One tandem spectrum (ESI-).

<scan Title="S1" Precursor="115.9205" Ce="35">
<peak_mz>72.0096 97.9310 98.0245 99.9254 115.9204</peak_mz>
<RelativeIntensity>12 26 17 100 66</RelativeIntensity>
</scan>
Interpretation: Reads as inorganic or metal-containing ion. This scan alone may not settle the call. Elutes at 177 s.

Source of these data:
Organism: Homo sapiens
Mass spectrometer: Thermo Fusion Tribrid Orbitrap
Preparation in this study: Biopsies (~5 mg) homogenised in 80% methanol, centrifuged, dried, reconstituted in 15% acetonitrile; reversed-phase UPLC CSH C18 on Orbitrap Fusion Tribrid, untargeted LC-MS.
Clinical group: ulcerative colitis
Material: colon biopsy
Treatment: before FMT-AID
Sample metadata: sample source: Biopsy; factor: Pre-FMT
Project: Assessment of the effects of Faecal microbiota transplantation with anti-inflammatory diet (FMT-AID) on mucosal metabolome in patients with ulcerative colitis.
